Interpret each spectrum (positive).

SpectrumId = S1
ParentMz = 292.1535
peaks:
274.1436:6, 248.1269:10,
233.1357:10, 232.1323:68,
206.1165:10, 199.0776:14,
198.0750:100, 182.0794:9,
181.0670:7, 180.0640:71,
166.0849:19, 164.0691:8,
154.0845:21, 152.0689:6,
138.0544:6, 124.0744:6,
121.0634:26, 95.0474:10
Ion C16H22NO4+, likely [M+H]+ of C16H21NO4; structure open. RT 3.4 min.

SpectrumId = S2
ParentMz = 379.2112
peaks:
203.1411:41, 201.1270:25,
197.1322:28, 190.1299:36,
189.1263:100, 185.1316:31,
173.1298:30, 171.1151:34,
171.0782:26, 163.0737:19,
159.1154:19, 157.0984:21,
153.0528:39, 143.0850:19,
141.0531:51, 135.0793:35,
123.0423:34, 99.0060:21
Ion C21H31O6+, likely [M+H]+ of C21H30O6; structure open. RT 3.4 min.
Ranked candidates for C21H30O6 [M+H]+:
  CC1CC(=O)C2=C(O1)OC1(C)CCC3(O)C(C)(C)C4OC4C(O)C3(C)C1C2: 0.07
  C=CC1(C)C2CC3=C(OC(C)CC3=O)OC2(C)CCC1(O)C(C)(C)C(=O)O: 0.04
  CC1CC(=O)C2=C(O1)OC1(C)C(O)CC3C(C)(C)C(O)CC(=O)C3(C)C1C2: 0.04
  none of these: 0.85

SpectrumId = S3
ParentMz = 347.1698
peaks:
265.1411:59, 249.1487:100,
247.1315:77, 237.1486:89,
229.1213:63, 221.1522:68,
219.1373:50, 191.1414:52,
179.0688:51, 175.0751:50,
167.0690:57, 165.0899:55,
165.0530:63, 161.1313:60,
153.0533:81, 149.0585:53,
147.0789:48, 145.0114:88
Ion formula probably C16H27O8+. RT 3.4 min.

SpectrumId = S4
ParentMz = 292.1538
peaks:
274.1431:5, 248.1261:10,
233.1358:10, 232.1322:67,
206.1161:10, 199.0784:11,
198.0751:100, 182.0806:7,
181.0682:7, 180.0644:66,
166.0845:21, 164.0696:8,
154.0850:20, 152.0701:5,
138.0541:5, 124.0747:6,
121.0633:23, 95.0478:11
Ion C16H22NO4+, likely [M+H]+ of C16H21NO4; structure open. RT 3.4 min.

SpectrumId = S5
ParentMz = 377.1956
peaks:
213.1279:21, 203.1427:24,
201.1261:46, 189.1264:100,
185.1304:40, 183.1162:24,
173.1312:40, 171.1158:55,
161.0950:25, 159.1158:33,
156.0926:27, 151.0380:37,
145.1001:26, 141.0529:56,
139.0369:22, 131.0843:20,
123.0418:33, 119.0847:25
Tentatively CC1CC2=C(CC3C(C)(CCC4(O)C(C)(C)C5OC5C(=O)C34C)O2)C(=O)O1 (C21H28O6, [M+H]+). Class: Naphthopyrans. RT 3.5 min.
Ranked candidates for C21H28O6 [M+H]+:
  CC1CC2=C(CC3C(C)(CCC4(O)C(C)(C)C5OC5C(=O)C34C)O2)C(=O)O1: 0.55
  Talarolutin C, CC1CC(=O)C2=C(O1)OC1(C)CCC3(O)C(C)(C)C4OC4C(=O)C3(C)C1C2: 0.11
  CC1CC(=O)C2=C(O1)OC1(C)CCC3C(C)(CO)C4OC4C(=O)C3(C)C1C2: 0.06
  none of these: 0.28

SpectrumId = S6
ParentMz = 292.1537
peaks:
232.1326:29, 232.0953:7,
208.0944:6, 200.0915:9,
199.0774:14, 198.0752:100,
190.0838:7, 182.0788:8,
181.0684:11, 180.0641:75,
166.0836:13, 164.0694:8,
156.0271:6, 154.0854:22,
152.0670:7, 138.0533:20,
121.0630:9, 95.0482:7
Ion C16H22NO4+, likely [M+H]+ of C16H21NO4; structure open. RT 3.5 min.

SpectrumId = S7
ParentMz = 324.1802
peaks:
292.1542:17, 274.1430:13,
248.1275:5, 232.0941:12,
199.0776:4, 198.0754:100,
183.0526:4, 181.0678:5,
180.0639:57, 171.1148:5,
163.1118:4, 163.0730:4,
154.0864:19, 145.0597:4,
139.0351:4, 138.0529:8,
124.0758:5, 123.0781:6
Ion C17H26NO5+, likely [M+H]+ of C17H25NO5; structure open. RT 3.6 min.

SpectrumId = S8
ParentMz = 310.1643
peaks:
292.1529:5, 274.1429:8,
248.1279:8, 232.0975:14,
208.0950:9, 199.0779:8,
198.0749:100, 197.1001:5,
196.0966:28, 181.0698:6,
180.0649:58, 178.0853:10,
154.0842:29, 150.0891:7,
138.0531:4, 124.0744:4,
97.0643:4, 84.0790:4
Ion formula probably C16H24NO5+. RT 3.6 min.

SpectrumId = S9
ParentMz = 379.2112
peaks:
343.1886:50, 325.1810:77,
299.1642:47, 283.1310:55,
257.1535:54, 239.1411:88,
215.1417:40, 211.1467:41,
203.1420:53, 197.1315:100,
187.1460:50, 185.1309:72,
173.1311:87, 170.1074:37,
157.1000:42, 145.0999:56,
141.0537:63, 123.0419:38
Ion C21H31O6+, likely [M+H]+ of C21H30O6; structure open. RT 3.7 min.

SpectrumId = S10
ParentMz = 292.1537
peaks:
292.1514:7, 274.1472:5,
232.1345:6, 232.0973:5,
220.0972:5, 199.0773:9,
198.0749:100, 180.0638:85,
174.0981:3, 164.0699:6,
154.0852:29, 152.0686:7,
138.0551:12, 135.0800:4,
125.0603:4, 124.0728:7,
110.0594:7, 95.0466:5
Ion C16H22NO4+, likely [M+H]+ of C16H21NO4; structure open. RT 3.8 min.

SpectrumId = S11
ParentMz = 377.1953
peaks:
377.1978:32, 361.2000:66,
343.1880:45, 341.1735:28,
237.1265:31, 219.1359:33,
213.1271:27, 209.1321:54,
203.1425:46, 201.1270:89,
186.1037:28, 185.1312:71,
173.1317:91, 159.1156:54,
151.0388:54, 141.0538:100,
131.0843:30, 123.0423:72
[M+H]+ of C21H28O6; a weak lead is CC1CC2=C(CC3C(C)(CCC4(O)C(C)(C)C5OC5C(=O)C34C)O2)C(=O)O1 or something close to it. RT 3.9 min.

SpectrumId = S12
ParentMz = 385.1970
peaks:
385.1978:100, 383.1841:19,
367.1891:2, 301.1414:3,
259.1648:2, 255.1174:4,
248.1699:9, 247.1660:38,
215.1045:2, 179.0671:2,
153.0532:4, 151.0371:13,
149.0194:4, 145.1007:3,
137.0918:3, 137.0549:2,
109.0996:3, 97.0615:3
By mass alone: 153.0532 C8H9O3+, 109.0996 C8H13+. RT 4.1 min.

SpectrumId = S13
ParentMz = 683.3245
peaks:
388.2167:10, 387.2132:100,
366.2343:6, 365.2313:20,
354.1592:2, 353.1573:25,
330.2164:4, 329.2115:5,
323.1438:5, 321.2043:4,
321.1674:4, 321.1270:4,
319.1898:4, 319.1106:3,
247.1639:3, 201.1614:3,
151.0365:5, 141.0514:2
Ion formula probably C32H52NaO14+. RT 4.1 min.

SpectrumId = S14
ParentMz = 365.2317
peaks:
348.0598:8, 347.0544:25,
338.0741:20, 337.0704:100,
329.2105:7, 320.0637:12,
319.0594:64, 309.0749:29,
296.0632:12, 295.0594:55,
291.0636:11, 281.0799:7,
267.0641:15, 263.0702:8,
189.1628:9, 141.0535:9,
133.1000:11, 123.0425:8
Ion formula probably C21H33O5+. Much of the strong signal is not assigned to this ion. RT 4.2 min.

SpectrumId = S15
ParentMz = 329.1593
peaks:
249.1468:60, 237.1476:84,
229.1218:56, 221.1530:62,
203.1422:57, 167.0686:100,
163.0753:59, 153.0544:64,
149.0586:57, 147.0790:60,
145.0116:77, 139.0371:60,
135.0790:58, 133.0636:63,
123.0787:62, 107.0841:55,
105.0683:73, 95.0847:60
Ion formula probably C16H25O7+. RT 4.2 min.

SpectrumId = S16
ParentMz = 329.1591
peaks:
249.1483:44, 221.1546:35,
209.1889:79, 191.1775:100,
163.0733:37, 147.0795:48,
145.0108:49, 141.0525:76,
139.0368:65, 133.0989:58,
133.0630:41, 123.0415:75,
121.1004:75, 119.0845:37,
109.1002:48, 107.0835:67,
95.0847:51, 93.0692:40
Ion C16H25O7+, likely [M+H]+ of C16H24O7; structure open. RT 4.3 min.

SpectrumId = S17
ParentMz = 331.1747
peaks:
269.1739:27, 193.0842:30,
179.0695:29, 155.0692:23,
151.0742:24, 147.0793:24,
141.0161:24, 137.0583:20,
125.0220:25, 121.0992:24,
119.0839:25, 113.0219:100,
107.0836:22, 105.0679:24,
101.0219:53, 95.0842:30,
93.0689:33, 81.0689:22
Ion formula probably C16H27O7+. RT 4.4 min.

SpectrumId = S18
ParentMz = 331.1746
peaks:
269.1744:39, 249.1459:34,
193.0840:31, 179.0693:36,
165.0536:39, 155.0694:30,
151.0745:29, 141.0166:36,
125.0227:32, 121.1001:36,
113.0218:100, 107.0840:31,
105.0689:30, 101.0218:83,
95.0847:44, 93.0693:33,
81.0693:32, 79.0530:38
Ion formula probably C16H27O7+. RT 4.5 min.

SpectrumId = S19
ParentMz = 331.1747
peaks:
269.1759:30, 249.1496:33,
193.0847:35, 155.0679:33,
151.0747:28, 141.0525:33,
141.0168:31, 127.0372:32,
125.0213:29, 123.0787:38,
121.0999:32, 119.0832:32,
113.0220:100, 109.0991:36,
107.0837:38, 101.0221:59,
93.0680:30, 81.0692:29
Ion formula probably C16H27O7+. The call may need more than this one scan. RT 4.5 min.

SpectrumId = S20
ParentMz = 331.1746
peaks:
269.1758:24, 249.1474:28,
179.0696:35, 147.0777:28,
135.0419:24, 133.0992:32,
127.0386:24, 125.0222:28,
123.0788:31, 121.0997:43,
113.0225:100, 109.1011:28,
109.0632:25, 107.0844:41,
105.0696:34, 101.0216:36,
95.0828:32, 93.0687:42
Ion formula probably C16H27O7+. RT 4.5 min.

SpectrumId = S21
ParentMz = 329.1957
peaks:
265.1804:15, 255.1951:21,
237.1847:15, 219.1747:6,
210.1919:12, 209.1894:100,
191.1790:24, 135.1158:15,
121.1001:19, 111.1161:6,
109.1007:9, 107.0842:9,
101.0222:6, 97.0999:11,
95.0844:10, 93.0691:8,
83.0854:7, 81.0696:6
CCCCCCCCCCC(C(=O)O)C1(C(=O)O)CCC(=O)O1 or a close isomer (C17H28O6, [M+H]+). RT 4.6 min.

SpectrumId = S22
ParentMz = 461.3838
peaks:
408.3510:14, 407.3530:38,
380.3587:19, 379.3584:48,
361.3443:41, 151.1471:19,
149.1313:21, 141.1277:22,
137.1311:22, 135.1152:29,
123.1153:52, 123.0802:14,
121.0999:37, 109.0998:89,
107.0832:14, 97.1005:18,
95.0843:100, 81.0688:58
Ion formula probably C26H53O6+. A better scan would help confirm this. RT 4.9 min.

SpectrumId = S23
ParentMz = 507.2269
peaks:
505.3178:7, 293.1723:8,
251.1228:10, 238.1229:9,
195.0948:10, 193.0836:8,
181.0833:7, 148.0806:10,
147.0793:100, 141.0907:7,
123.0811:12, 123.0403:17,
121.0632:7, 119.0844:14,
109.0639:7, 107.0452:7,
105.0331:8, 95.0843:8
Tentatively Asperphenamate, O=C(NC(COC(=O)C(Cc1ccccc1)NC(=O)c1ccccc1)Cc1ccccc1)c1ccccc1 (C32H30N2O4, [M+H]+). A better scan would help confirm this. RT 5.0 min.
Ranked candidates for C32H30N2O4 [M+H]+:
  Asperphenamate, O=C(NC(COC(=O)C(Cc1ccccc1)NC(=O)c1ccccc1)Cc1ccccc1)c1ccccc1: 0.56
  Aurantiamide benzoate, O=C(NC(Cc1ccccc1)C(=O)NC(COC(=O)c1ccccc1)Cc1ccccc1)c1ccccc1: 0.07
  none of these: 0.37

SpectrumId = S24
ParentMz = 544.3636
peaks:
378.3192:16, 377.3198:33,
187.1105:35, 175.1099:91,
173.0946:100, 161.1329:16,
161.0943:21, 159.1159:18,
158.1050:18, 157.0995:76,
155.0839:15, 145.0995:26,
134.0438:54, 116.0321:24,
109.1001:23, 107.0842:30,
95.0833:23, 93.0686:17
Ion formula probably C32H50NO6+. RT 5.2 min.

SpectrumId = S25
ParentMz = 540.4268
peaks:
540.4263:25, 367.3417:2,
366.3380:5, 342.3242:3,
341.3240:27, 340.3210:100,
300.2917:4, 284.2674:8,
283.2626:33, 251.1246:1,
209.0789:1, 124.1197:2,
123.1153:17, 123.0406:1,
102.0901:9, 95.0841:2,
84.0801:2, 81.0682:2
Ion formula C31H58NO6+; adduct and structure open. RT 5.3 min.

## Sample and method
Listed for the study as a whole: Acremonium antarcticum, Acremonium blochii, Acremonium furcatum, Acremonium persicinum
Mass spectrometer: impact HD
Preparation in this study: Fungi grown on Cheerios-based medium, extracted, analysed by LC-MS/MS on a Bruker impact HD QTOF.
Method: LC-MS/MS, Bruker impact HD
Medium: Cheerios-based medium
Study: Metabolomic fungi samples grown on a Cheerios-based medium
